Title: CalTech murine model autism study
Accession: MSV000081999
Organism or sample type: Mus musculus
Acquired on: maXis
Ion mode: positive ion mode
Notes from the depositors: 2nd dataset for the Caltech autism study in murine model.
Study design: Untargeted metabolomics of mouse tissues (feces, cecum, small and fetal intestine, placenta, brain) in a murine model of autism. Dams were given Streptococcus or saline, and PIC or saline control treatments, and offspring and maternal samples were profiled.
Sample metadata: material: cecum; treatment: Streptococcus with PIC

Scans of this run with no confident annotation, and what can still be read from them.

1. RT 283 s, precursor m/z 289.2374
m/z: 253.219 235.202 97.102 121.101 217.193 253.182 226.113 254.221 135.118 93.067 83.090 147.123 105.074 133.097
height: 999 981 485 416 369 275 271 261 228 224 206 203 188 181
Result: Low-mass fragments fit 97.102 C7H13+.

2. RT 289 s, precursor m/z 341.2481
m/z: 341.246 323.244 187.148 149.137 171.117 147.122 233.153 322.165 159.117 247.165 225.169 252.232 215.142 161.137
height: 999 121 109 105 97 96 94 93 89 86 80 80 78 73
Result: Tentative composition C23H33O2+.

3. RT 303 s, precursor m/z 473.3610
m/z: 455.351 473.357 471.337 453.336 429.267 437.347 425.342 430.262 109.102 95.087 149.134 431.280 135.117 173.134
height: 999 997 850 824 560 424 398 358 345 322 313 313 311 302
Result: Losses from the precursor: H2O to 455.351. Low-mass fragments fit 173.134 C13H17+, 135.117 C10H15+, 109.102 C8H13+, 95.087 C7H11+.

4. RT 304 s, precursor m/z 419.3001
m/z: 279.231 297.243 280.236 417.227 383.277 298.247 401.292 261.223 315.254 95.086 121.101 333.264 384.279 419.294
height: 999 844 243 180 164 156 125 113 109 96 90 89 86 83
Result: Losses from the precursor: H2O to 401.292, 2 H2O to 383.277. Low-mass fragments fit 95.086 C7H11+. Ranked ion formulas (unconfirmed): C23H39N4O3+, score 0.12.

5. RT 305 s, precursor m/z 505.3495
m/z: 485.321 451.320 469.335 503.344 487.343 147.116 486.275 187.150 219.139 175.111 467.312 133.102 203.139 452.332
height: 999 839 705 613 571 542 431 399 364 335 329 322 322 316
ion: - [C30H43O3+ (3 H2O lost)] [C30H45O4+ (2 H2O lost)] - [C30H47O5+ (H2O lost)] [C11H15+] - [C14H19+] [C14H19O2+] [C12H15O+] - [C10H13+] - -
Result: Tentative composition C30H49O6+. (p = 0.60)

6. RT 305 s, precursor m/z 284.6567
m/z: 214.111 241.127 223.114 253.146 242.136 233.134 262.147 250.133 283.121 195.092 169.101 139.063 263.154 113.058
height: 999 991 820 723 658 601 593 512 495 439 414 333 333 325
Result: No confident match or formula.

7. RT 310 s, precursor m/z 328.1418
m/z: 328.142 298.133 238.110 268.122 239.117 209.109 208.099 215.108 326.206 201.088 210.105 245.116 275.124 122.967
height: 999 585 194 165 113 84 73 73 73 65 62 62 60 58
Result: Losses from the precursor: CH2O to 298.133, C2H4O2 to 268.122.

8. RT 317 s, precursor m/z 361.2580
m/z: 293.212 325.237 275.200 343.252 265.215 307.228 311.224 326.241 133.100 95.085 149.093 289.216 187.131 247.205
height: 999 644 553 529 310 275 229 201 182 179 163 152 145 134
ion: [C18H29O3+ (CH8O3 lost)] [C19H33O4+ (2 H2O lost)] [C18H27O2+ (CH10O4 lost)] - [C17H29O2+ (C2H8O4 lost)] [C19H31O3+ (3 H2O lost)] [C18H31O4+ (CH6O2 lost)] - [C10H13+] [C7H11+] - [C19H29O2+ (H8O4 lost)] - [C17H27O+]
Result: Tentative composition C19H37O6+. (p = 0.64)

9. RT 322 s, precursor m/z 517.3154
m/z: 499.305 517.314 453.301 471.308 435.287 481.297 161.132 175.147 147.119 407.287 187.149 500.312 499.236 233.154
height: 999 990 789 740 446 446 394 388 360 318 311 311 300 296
ion: [C30H43O6+ (H2O lost)] [precursor] [C29H41O4+ (CH2O2 + H2O lost)] [C29H43O5+ (CH2O2 lost)] [C29H39O3+ (CH6O4 lost)] [C30H41O5+ (2 H2O lost)] [C12H17+] [C13H19+] - - [C14H19+] - - [C15H21O2+]
Result: C30H45O7+; most likely C30H44O7 as [M+H]+. No structure assigned. (p = 0.89)

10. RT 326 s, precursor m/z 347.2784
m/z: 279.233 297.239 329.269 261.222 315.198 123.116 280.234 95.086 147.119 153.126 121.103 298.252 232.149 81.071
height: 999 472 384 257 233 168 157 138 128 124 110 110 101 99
ion: [C18H31O2+ (CH8O3 lost)] - [C19H37O4+ (H2O lost)] [C18H29O+ (CH10O4 lost)] - [C9H15+] - [C7H11+] - [C10H17O+] - - - [C6H9+]
Result: Tentative composition C19H39O5+. Likely class: Fatty Acyls. (p = 0.86).
Chance of each structure for C19H38O5 [M+H]+: methyl 9,10,18-trihydroxyoctadecanoate, COC(=O)CCCCCCCC(O)C(O)CCCCCCCCO 5%; methyl 9,10,12-trihydroxyoctadecanoate, CCCCCCC(O)CC(O)C(O)CCCCCCCC(=O)OC 4%; methyl 11,12,13-trihydroxyoctadecanoate, CCCCCC(O)C(O)C(O)CCCCCCCCCC(=O)OC 3%; other 88%

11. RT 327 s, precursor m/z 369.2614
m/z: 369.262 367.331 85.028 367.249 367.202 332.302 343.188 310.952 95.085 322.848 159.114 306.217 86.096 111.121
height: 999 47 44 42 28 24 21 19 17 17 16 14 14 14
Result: Low-mass fragments fit 86.096 C5H12N+, 85.028 C4H5O2+.

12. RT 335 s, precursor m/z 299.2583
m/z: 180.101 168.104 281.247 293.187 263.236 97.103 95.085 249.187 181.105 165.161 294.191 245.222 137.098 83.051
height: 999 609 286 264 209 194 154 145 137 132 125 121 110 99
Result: Tentative composition C18H35O3+. Much of the strong signal is not assigned to this ion.

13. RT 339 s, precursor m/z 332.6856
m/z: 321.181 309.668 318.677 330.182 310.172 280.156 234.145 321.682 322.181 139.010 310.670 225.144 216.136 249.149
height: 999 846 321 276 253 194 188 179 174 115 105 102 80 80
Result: Unassigned.

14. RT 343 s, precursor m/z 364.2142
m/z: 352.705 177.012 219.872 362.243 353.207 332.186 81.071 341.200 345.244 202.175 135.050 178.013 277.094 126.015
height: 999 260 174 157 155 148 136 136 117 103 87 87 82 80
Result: Low-mass fragments fit 81.071 C6H9+.

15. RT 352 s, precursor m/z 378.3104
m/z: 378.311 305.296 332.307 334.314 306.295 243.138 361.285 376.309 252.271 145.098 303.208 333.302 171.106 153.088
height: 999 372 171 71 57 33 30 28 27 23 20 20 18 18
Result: Losses from the precursor: CH2O2 to 332.307. Ranked ion formulas (unconfirmed): C22H40N3O2+, score 0.90. The first would be C22H39N3O2 as [M+H]+. If C22H40N3O2+: main product ions: 361.285 C22H37N2O2+, 332.307 C21H38N3+, 305.296 C20H37N2+, 145.098 C6H13N2O2+.

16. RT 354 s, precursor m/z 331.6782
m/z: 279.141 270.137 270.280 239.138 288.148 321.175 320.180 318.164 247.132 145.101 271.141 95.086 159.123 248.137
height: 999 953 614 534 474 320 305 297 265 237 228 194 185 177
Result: Low-mass fragments fit 95.086 C7H11+.

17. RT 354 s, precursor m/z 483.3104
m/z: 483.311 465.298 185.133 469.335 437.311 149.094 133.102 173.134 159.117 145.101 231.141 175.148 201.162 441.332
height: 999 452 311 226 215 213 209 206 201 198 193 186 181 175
ion: [precursor] [C30H41O4+ (H2O lost)] [C14H17+] - - - [C10H13+] [C13H17+] [C12H15+] [C11H13+] - [C13H19+] [C15H21+] -
Result: Tentative composition C30H43O5+. This ion alone may not settle the call. (p = 0.79)

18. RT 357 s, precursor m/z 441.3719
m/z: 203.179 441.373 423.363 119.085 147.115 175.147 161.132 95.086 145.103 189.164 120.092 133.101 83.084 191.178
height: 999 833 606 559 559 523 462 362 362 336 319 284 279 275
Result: The ion is C30H49O2+.

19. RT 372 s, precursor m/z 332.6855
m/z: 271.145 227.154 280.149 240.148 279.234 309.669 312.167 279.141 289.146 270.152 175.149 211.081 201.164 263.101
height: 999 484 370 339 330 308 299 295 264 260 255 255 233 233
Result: Not annotated.

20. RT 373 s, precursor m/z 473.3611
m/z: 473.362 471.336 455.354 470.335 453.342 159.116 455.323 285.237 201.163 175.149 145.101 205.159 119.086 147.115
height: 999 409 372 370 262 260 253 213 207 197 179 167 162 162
ion: [precursor] - [C30H47O3+ (H2O lost)] - - [C12H15+] - - [C15H21+] [C13H19+] [C11H13+] [C14H21O+] [C9H11+] -
Result: C30H49O4+; most likely C30H48O4 as [M+H]+. No structure assigned. (p = 0.84).
Chance of each structure for C30H48O4 [M+H]+: 24-hydroxyursolic acid, CC1CCC2(C(=O)O)CCC3(C)C(=CCC4C5(C)CCC(O)C(C)(CO)C5CCC43C)C2C1C 7%; Maslinic acid, CC1(C)CCC2(C(=O)O)CCC3(C)C(=CCC4C5(C)CC(O)C(O)C(C)(C)C5CCC43C)C2C1 6%; Corosolic acid, CC1CCC2(C(=O)O)CCC3(C)C(=CCC4C5(C)CC(O)C(O)C(C)(C)C5CCC43C)C2C1C 5%; Hederagenin, CC1(C)CCC2(C(=O)O)CCC3(C)C(=CCC4C5(C)CCC(O)C(C)(CO)C5CCC43C)C2C1 4%; mesembryanthemoidigenic acid, CC1(CO)CCC2(C(=O)O)CCC3(C)C(=CCC4C5(C)CCC(O)C(C)(C)C5CCC43C)C2C1 4%; other 74%

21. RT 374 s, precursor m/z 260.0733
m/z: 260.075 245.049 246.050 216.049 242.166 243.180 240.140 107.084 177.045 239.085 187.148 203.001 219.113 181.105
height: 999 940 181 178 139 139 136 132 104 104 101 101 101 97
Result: Unassigned.

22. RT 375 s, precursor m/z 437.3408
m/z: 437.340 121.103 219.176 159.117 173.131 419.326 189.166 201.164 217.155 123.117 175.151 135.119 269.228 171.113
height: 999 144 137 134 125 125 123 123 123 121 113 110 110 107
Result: The ion is C30H45O2+.

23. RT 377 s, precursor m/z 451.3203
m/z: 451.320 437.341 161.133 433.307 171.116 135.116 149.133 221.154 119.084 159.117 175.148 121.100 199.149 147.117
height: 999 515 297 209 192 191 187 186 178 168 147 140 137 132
ion: [precursor] - [C12H17+] [C30H41O2+ (H2O lost)] [C13H15+] [C10H15+] [C11H17+] [C14H21O2+] - [C12H15+] [C13H19+] [C9H13+] [C15H19+] [C11H15+]
Result: The ion is C30H43O3+. (p = 0.96)

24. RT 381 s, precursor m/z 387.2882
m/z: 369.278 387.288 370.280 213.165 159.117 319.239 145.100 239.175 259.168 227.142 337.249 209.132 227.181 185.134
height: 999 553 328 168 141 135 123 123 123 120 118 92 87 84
ion: [C25H37O2+ (H2O lost)] [precursor] - [C16H21+] [C12H15+] - - - [C17H23O2+] [C16H19O+] - [C16H17+] [C17H23+] -
Result: Likely Cholic Acid, Methyl Ester, COC(=O)CCC(C)C1CCC2C3C(O)CC4CC(O)CCC4(C)C3CC(O)C12C or a close isomer (C25H42O5, [M+H-2H2O]+). Likely class: Steroids and steroid derivatives. (p = 0.81).
Chance of each structure for C25H42O5 [M+H-2H2O]+: Cholic Acid, Methyl Ester, COC(=O)CCC(C)C1CCC2C3C(O)CC4CC(O)CCC4(C)C3CC(O)C12C 24%; other 76%

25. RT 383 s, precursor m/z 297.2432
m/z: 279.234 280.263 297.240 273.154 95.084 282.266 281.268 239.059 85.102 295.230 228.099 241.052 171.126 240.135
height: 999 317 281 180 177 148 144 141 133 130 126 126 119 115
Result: Tentative composition C18H33O3+. Much of the strong signal is not assigned to this ion.

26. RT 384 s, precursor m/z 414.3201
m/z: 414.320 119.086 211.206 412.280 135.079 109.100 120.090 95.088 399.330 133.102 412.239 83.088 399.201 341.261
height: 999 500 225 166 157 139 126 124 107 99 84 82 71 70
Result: Low-mass fragments fit 133.102 C10H13+, 119.086 C9H11+.

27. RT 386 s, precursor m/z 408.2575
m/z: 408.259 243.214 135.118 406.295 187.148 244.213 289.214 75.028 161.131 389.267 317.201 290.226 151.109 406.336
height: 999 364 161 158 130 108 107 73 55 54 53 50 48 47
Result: Low-mass fragments fit 135.118 C10H15+.

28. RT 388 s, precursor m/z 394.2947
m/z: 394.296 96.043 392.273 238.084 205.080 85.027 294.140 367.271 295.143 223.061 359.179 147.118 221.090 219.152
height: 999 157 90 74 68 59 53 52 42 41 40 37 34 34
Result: Tentative composition C23H40NO4+. This ion alone may not settle the call.

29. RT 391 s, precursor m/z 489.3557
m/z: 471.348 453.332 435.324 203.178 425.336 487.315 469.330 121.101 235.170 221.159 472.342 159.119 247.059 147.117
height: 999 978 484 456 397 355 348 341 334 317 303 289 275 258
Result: The ion is C30H49O5+.
